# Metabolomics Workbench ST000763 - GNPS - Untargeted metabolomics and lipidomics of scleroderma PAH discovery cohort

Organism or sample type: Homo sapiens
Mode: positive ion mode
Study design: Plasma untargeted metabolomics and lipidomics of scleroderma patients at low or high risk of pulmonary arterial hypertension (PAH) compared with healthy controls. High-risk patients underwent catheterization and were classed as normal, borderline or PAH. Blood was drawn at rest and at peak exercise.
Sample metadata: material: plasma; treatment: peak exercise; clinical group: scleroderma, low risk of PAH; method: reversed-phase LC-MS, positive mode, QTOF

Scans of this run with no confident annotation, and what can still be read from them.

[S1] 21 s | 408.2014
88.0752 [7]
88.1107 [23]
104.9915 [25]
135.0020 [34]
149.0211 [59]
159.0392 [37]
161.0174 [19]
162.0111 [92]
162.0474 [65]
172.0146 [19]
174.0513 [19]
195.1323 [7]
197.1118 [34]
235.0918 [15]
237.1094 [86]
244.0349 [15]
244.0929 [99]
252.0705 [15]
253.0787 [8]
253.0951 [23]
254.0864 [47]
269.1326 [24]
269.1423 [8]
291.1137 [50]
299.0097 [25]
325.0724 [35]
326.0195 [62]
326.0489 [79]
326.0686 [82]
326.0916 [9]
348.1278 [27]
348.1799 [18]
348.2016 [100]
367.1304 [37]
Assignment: Losses from the precursor: C2H4O2 to 348.1799. Low-mass fragments fit 88.0752 C4H10NO+. Formula: undetermined. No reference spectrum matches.

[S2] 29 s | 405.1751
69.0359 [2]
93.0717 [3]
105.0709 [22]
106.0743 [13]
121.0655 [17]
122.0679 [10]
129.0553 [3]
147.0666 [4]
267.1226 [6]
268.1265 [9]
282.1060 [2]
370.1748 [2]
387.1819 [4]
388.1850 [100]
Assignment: Low-mass fragments fit 121.0655 C8H9O+, 105.0709 C8H9+. Formula: undetermined. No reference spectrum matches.

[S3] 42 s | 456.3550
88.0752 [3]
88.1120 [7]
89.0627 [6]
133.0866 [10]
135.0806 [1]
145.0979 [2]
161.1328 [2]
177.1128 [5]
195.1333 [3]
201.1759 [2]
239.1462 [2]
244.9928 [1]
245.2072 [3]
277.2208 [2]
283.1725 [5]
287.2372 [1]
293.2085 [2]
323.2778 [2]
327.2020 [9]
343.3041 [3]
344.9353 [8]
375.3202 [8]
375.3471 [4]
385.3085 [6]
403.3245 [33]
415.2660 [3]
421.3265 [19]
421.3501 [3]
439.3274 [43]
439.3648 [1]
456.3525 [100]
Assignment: Losses from the precursor: NH3 to 439.3274. Low-mass fragments fit 161.1328 C12H17+, 133.0866 C6H13O3+, 88.1120 C5H14N+, 88.0752 C4H10NO+. Commonly read as 133.0866 (polyethylene glycol unit), though other structures fit. Formula: undetermined. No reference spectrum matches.

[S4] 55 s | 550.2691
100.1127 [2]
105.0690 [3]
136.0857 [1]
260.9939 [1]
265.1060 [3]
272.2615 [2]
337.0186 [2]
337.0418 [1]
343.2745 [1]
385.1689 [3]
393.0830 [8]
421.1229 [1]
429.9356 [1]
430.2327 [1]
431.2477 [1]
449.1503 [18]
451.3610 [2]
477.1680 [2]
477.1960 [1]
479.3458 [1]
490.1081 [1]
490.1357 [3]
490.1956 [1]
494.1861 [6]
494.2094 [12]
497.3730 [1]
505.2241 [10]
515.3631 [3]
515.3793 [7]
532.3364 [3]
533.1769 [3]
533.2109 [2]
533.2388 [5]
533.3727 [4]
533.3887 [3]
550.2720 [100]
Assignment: Losses from the precursor: C4H8 to 494.2094. Low-mass fragments fit 100.1127 C6H14N+. Formula: undetermined. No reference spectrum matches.

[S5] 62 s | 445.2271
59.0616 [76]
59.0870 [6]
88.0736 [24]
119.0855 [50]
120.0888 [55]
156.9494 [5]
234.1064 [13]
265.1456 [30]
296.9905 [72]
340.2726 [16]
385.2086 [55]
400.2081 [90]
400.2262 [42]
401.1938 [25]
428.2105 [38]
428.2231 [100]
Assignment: Losses from the precursor: CH3NO to 400.2081, C2H4O2 to 385.2086. Low-mass fragments fit 119.0855 C9H11+. Formula: undetermined. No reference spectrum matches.

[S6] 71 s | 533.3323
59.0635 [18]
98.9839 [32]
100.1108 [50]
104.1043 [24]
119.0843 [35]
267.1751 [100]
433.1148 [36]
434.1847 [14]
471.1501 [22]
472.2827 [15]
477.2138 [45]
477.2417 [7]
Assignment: Best ion formula, uncertain: C24H55O8P2+. A better scan would help confirm this.

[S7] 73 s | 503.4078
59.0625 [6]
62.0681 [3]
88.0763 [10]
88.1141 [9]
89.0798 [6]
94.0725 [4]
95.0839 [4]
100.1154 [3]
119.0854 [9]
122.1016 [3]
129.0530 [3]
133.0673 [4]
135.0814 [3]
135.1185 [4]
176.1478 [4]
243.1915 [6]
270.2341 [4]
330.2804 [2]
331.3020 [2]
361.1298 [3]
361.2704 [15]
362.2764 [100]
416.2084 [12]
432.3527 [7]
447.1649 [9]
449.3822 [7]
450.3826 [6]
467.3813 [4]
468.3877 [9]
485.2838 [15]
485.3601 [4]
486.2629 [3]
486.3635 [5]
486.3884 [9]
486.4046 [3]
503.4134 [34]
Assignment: Low-mass fragments fit 119.0854 C9H11+, 88.0763 C4H10NO+. Formula: undetermined. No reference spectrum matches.

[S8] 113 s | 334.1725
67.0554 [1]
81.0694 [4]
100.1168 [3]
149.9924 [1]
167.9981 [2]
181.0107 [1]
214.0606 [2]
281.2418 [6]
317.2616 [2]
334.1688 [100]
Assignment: Low-mass fragments fit 81.0694 C6H9+, 67.0554 C5H7+. Formula: undetermined. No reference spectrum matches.

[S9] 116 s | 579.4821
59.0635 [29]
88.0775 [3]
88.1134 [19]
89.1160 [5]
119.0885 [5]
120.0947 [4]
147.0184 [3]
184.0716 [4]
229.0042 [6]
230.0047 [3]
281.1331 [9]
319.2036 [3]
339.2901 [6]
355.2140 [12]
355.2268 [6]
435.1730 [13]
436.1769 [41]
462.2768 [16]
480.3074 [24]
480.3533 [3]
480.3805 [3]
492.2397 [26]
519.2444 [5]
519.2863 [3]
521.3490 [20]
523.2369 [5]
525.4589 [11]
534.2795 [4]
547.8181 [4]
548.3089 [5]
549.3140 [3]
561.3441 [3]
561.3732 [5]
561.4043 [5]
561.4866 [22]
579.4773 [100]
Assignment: Formula: undetermined. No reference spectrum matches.

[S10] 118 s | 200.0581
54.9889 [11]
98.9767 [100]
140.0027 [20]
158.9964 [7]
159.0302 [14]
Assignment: Likely calcium adduct ion: CaC7H14NO3+.

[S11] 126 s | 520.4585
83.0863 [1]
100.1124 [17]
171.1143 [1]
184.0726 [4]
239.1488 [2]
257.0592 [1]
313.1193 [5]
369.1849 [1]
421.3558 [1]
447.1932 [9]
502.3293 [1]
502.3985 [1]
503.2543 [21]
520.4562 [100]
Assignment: Low-mass fragments fit 100.1124 C6H14N+, 83.0863 C6H11+. Formula: undetermined. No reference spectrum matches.

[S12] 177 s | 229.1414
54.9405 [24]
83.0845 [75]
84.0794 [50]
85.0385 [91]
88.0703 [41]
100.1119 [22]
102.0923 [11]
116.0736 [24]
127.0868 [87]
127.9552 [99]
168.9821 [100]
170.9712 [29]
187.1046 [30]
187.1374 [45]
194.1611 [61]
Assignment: Losses from the precursor: C6H10O4 to 83.0845. Low-mass fragments fit 100.1119 C6H14N+, 83.0845 C6H11+. Formula: undetermined. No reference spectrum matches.

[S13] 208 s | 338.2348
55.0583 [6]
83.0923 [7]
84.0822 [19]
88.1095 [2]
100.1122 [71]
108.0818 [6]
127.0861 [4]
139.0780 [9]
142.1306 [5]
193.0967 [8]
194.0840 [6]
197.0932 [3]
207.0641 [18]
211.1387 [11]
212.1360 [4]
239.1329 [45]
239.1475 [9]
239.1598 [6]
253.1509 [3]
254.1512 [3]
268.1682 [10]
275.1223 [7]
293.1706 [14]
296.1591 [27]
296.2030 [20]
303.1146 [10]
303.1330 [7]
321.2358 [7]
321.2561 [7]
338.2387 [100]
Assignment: Low-mass fragments fit 108.0818 C7H10N+, 100.1122 C6H14N+. Formula: undetermined. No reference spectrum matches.

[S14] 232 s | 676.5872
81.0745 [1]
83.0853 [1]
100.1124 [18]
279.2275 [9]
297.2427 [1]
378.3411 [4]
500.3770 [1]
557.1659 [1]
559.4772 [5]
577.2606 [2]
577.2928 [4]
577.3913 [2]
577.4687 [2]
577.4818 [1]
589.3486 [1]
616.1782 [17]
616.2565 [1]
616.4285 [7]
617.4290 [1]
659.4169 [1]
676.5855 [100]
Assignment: Low-mass fragments fit 100.1124 C6H14N+, 83.0853 C6H11+. Formula: undetermined. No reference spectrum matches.

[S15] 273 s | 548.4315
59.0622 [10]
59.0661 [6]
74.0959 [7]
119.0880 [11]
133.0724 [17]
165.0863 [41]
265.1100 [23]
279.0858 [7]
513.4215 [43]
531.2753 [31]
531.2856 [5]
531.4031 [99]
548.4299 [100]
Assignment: Best ion formula, uncertain: C33H58NO5+.
Peaks:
  548.4299: precursor
  531.4031: C33H55O5+ (loss of NH3)
  513.4215: C33H55NO3+•
